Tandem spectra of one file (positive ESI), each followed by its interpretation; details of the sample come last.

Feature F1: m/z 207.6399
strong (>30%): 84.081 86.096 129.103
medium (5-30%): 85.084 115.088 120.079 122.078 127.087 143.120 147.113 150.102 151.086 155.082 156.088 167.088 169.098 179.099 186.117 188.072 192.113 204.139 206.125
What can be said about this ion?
No confident match or formula. Retention time: 0.8 min.

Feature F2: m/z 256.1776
strong (>30%): 256.177 [precursor]
medium (5-30%): 84.081 [C5H10N+ loss of C6H12N4O2] 86.097 [C5H12N+ loss of C6H10N4O2] 98.060 [C5H8NO+ loss of C6H14N4O] 169.135 [C9H17N2O+ loss of C2H5N3O] 197.129 [C10H17N2O2+ loss of CH5N3] 239.151 [C11H19N4O2+ loss of NH3]
weak (<5%): 85.082 110.071 [C5H8N3+ loss of C6H14N2O2] 112.087 [C5H10N3+ loss of C6H12N2O2] 120.081 [C8H10N+ loss of C3H12N4O2] 127.087 [C6H11N2O+ loss of C5H11N3O] 129.103 [C6H13N2O+ loss of C5H9N3O] 132.103 [C6H14NO2+ loss of C5H8N4] 136.078 147.114 [C6H15N2O2+ loss of C5H7N3] 152.108 [C9H14NO+ loss of C2H8N4O] 156.078 [C6H10N3O2+ loss of C5H12N2] 170.137 198.127 235.186 249.103
Best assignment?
Ion C11H22N5O2+, likely [M+H]+ of C11H21N5O2; structure open. Class: Carboxylic acids and derivatives. A better scan would help confirm this. Retention time: 0.8 min.

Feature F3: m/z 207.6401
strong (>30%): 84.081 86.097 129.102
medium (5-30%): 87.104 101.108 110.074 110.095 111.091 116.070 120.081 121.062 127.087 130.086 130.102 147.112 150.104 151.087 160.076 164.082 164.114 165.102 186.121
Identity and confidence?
No annotation. Retention time: 0.8 min.

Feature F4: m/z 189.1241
strong (>30%): 86.096 [C5H12N+ loss of C3H5NO3] 132.102 [C6H14NO2+ loss of C2H3NO] 143.118 [C7H15N2O+ loss of CH2O2] 189.126 [precursor]
medium (5-30%): 84.082 [C5H10N+ loss of C3H7NO3] 87.103 110.071 120.082 129.102 [C6H13N2O+ loss of C2H4O2] 141.068 144.128 146.059 148.118 156.076 171.115 172.088
weak (<5%): 75.057 102.056 [C4H8NO2+ loss of C4H9NO] 130.065 144.001 165.101 173.131
What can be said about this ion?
[M+H]+ of C8H16N2O3; a weak lead is Gly-Leu, CC(C)CC(NC(=O)CN)C(=O)O or something close to it. Class: Carboxylic acids and derivatives. A better scan would help confirm this. Retention time: 0.8 min.
Possible structures for C8H16N2O3 [M+H]+ (probability): Gly-Leu, CC(C)CC(NC(=O)CN)C(=O)O: 0.55; Gly-Ile, CCC(C)C(NC(=O)CN)C(=O)O: 0.06; something else: 0.39

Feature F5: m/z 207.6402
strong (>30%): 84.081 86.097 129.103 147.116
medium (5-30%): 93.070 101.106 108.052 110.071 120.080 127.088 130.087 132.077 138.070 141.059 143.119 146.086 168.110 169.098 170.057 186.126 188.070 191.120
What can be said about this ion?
Not annotated. Retention time: 0.8 min.

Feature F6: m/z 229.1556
strong (>30%): 84.080 [C5H10N+ loss of C6H11NO3] 86.096 [C5H12N+ loss of C6H9NO3] 110.072 129.103 [C6H13N2O+ loss of C5H8O2] 229.155 [precursor]
medium (5-30%): 84.044 [C4H6NO+ loss of C7H15NO2] 87.099 95.061 [C5H7N2+ loss of C6H14O3] 112.089 120.078 122.073 130.085 130.100 141.102 [C7H13N2O+ loss of C4H8O2] 147.116 156.074 169.098 [C8H13N2O2+ loss of C3H8O] 175.118 185.165 [C10H21N2O+ loss of CO2] 211.110 211.145 [C11H19N2O2+ loss of H2O] 226.157
What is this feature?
Ion C11H21N2O3+, likely [M+H]+ of C11H20N2O3; structure open. Class: Carboxylic acids and derivatives. Retention time: 0.8 min.

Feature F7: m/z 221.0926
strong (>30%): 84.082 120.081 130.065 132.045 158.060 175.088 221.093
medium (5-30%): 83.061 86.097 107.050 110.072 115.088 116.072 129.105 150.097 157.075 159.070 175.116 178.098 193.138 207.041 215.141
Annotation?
Composition C11H13N2O3+; not identified further. A better scan would help confirm this. Retention time: 0.8 min.

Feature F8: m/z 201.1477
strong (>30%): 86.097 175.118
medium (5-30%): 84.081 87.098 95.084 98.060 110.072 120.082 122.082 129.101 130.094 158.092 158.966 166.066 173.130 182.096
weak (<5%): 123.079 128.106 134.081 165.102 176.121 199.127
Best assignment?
No annotation. Retention time: 0.8 min.

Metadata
Organism: Gordonibacter pamelaeae
MS platform: maXis
Preparation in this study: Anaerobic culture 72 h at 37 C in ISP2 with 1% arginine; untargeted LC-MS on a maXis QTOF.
Medium: ISP2 with 1% arginine
Method: maXis
Setting: anaerobic, 37 C
Time: 72 h
Strain: 3C
Dataset: UCSF E lenta cultures of 30 isolates
Accession: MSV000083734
